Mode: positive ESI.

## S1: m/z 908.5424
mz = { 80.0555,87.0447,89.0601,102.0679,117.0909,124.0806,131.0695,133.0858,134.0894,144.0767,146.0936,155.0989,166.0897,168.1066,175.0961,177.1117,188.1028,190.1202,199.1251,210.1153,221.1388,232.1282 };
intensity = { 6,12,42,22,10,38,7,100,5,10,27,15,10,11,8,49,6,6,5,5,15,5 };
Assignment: Low-mass fragments fit 133.0858 C6H13O3+, 117.0909 C6H13O2+, 89.0601 C4H9O2+. Commonly read as 133.0858 (polyethylene glycol unit), 89.0601 (polyethylene glycol unit), though other structures fit. No formula scored well. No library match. RT = 4.9 min

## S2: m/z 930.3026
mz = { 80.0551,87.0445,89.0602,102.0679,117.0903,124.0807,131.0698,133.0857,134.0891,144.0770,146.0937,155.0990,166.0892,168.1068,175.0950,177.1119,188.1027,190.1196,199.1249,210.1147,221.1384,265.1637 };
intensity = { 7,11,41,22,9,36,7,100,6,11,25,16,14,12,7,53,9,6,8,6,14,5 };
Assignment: Low-mass fragments fit 133.0857 C6H13O3+, 89.0602 C4H9O2+, 87.0445 C4H7O2+. Commonly read as 133.0857 (polyethylene glycol unit), 89.0602 (polyethylene glycol unit), though other structures fit. No formula scored well. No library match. RT = 4.9 min

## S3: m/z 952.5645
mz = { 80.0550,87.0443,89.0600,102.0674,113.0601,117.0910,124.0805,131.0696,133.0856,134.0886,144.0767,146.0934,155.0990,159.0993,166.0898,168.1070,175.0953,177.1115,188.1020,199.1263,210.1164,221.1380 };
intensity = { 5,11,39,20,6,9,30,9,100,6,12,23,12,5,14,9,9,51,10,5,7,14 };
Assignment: Low-mass fragments fit 133.0856 C6H13O3+, 117.0910 C6H13O2+, 113.0601 C6H9O2+, 89.0600 C4H9O2+, 87.0443 C4H7O2+. Commonly read as 133.0856 (polyethylene glycol unit), 89.0600 (polyethylene glycol unit), though other structures fit. No formula scored well. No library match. RT = 4.9 min

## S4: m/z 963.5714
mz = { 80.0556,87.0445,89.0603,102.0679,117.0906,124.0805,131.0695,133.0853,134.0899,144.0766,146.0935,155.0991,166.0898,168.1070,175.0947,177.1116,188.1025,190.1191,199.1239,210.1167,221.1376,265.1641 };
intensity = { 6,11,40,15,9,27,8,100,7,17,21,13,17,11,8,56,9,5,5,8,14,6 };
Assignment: Low-mass fragments fit 144.0766 C5H10N3O2+, 87.0445 C4H7O2+. No formula scored well. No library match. RT = 4.9 min

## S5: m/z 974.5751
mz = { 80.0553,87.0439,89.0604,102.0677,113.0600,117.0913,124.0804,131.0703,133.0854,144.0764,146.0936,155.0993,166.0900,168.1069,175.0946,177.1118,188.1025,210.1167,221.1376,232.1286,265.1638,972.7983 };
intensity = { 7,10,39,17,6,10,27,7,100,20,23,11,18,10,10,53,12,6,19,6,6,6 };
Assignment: Low-mass fragments fit 144.0764 C5H10N3O2+, 131.0703 C6H11O3+, 117.0913 C6H13O2+, 113.0600 C6H9O2+, 87.0439 C4H7O2+. No formula scored well. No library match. RT = 4.9 min

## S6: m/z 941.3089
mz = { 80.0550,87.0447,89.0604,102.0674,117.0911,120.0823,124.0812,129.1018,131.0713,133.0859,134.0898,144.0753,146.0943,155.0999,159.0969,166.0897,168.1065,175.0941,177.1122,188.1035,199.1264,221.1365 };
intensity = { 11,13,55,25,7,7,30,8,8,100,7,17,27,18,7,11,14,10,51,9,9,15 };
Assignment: Low-mass fragments fit 133.0859 C6H13O3+, 129.1018 C6H13N2O+, 117.0911 C6H13O2+. Commonly read as 133.0859 (polyethylene glycol unit), though other structures fit. No formula scored well. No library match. RT = 4.9 min

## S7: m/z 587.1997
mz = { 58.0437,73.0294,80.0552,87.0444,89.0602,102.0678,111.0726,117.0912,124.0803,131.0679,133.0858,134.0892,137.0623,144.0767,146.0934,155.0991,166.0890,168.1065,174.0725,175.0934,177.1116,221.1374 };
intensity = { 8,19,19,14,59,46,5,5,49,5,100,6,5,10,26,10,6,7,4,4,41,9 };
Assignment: Low-mass fragments fit 133.0858 C6H13O3+, 117.0912 C6H13O2+, 89.0602 C4H9O2+, 87.0444 C4H7O2+. Commonly read as 133.0858 (polyethylene glycol unit), 89.0602 (polyethylene glycol unit), though other structures fit. No formula scored well. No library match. RT = 4.9 min

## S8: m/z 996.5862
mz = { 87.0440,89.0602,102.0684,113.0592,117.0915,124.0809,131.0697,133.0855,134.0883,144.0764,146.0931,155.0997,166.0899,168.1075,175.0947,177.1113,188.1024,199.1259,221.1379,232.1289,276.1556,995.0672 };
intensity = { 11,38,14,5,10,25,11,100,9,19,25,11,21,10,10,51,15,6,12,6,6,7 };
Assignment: Low-mass fragments fit 144.0764 C5H10N3O2+, 133.0855 C6H13O3+, 117.0915 C6H13O2+, 89.0602 C4H9O2+, 87.0440 C4H7O2+. Commonly read as 133.0855 (polyethylene glycol unit), 89.0602 (polyethylene glycol unit), though other structures fit. No formula scored well. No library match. RT = 4.9 min

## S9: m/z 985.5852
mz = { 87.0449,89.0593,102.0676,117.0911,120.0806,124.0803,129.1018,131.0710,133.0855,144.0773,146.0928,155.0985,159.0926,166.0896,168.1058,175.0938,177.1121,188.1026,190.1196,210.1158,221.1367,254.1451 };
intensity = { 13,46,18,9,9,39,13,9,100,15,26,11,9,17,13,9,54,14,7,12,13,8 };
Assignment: Low-mass fragments fit 133.0855 C6H13O3+, 129.1018 C6H13N2O+, 120.0806 C8H10N+, 117.0911 C6H13O2+, 89.0593 C4H9O2+. Commonly read as 133.0855 (polyethylene glycol unit), 89.0593 (polyethylene glycol unit), though other structures fit. No formula scored well. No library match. RT = 4.9 min

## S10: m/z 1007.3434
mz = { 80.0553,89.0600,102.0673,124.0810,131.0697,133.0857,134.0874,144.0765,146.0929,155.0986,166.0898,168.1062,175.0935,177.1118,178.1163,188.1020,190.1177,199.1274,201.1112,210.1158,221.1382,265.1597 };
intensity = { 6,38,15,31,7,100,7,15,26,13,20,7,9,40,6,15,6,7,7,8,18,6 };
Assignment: Low-mass fragments fit 144.0765 C5H10N3O2+, 133.0857 C6H13O3+, 89.0600 C4H9O2+. Commonly read as 133.0857 (polyethylene glycol unit), 89.0600 (polyethylene glycol unit), though other structures fit. No formula scored well. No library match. RT = 4.9 min

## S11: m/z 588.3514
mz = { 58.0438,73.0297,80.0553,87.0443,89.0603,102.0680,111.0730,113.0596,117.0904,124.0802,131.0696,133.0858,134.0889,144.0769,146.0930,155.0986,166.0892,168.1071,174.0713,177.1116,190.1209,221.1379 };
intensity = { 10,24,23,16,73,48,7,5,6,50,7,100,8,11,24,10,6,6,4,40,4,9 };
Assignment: Low-mass fragments fit 133.0858 C6H13O3+, 87.0443 C4H7O2+. Commonly read as 133.0858 (polyethylene glycol unit), though other structures fit. No formula scored well. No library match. RT = 5.0 min

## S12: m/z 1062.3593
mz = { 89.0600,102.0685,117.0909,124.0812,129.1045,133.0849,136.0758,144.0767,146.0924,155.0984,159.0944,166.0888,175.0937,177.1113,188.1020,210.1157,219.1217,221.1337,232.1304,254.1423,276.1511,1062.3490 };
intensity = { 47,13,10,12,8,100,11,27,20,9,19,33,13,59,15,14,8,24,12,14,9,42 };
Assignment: Low-mass fragments fit 136.0758 C8H10NO+, 117.0909 C6H13O2+, 89.0600 C4H9O2+. Commonly read as 89.0600 (polyethylene glycol unit), though other structures fit. No formula scored well. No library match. RT = 5.0 min

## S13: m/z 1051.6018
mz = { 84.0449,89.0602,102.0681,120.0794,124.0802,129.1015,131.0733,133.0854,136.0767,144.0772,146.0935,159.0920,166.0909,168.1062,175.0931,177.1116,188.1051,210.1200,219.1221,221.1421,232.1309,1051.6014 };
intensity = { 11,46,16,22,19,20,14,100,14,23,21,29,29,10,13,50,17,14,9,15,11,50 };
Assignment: Low-mass fragments fit 159.0920 C10H11N2+, 89.0602 C4H9O2+, 84.0449 C4H6NO+. Commonly read as 159.0920 (tryptophan immonium), 89.0602 (polyethylene glycol unit), though other structures fit. No formula scored well. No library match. RT = 5.0 min

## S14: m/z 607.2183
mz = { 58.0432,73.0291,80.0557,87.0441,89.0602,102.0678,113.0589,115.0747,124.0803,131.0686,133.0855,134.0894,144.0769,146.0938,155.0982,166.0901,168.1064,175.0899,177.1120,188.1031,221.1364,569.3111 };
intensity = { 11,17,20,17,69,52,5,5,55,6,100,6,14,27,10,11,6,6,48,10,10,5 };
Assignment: Low-mass fragments fit 133.0855 C6H13O3+, 89.0602 C4H9O2+, 87.0441 C4H7O2+. Commonly read as 133.0855 (polyethylene glycol unit), 89.0602 (polyethylene glycol unit), though other structures fit. No formula scored well. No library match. RT = 5.0 min

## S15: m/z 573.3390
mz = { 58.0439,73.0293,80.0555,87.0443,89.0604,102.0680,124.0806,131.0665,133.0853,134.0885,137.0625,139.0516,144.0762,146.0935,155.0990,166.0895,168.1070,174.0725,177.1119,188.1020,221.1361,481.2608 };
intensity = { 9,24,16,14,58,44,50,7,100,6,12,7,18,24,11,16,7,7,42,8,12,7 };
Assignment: Low-mass fragments fit 144.0762 C5H10N3O2+, 87.0443 C4H7O2+. No formula scored well. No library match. RT = 5.0 min

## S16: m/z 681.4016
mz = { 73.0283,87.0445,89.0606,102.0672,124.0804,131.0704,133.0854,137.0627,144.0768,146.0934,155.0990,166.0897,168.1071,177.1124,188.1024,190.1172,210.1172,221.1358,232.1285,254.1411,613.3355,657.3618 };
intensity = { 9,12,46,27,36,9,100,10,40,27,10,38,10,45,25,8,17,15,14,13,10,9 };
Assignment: Low-mass fragments fit 131.0704 C6H11O3+, 87.0445 C4H7O2+, 73.0283 C3H5O2+. No formula scored well. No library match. RT = 5.0 min

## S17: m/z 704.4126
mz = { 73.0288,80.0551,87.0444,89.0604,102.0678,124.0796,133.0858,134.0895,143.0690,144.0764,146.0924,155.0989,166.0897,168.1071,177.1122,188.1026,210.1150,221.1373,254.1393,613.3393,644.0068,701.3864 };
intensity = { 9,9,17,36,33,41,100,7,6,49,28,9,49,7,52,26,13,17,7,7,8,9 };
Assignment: Low-mass fragments fit 144.0764 C5H10N3O2+, 133.0858 C6H13O3+, 87.0444 C4H7O2+, 73.0288 C3H5O2+. Commonly read as 133.0858 (polyethylene glycol unit), though other structures fit. No formula scored well. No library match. RT = 5.0 min

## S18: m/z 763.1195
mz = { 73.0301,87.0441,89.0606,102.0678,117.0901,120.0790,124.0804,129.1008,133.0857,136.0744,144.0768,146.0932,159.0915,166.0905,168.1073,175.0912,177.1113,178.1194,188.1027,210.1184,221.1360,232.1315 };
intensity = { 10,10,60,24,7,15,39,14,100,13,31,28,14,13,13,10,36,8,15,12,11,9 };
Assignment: Low-mass fragments fit 159.0915 C10H11N2+, 133.0857 C6H13O3+, 87.0441 C4H7O2+. Commonly read as 133.0857 (polyethylene glycol unit), though other structures fit. No formula scored well. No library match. RT = 5.0 min

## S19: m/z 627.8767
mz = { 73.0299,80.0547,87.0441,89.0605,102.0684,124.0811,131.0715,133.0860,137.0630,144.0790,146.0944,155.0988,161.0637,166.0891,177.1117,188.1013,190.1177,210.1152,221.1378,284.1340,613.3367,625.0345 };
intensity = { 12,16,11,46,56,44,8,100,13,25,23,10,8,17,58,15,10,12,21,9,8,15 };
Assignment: Low-mass fragments fit 133.0860 C6H13O3+, 87.0441 C4H7O2+. Commonly read as 133.0860 (polyethylene glycol unit), though other structures fit. No formula scored well. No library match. RT = 5.1 min

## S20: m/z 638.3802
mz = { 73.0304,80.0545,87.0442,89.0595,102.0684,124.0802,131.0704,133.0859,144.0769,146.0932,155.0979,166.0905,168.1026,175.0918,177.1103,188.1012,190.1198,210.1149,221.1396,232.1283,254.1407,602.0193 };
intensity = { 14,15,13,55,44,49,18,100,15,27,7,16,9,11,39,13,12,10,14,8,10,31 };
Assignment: Low-mass fragments fit 133.0859 C6H13O3+, 131.0704 C6H11O3+, 89.0595 C4H9O2+, 87.0442 C4H7O2+. Commonly read as 133.0859 (polyethylene glycol unit), 89.0595 (polyethylene glycol unit), though other structures fit. No formula scored well. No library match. RT = 5.1 min

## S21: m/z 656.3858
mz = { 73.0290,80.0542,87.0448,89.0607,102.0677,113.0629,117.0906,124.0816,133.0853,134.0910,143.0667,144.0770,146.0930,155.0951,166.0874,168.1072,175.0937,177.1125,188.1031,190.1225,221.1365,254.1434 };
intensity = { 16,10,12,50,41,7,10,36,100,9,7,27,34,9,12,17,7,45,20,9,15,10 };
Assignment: Low-mass fragments fit 117.0906 C6H13O2+, 73.0290 C3H5O2+. No formula scored well. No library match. RT = 5.1 min

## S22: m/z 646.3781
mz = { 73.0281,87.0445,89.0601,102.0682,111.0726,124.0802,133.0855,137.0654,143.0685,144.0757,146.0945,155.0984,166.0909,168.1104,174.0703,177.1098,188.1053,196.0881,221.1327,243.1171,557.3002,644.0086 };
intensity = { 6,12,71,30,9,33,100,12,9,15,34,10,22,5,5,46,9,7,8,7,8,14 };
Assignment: Low-mass fragments fit 144.0757 C5H10N3O2+, 133.0855 C6H13O3+, 89.0601 C4H9O2+, 87.0445 C4H7O2+, 73.0281 C3H5O2+. Commonly read as 133.0855 (polyethylene glycol unit), 89.0601 (polyethylene glycol unit), though other structures fit. No formula scored well. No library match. RT = 5.1 min

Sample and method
Sample origin: Homo sapiens
Mass spectrometer: impact
Material: intestinal biopsy
Clinical group: inflammatory bowel disease
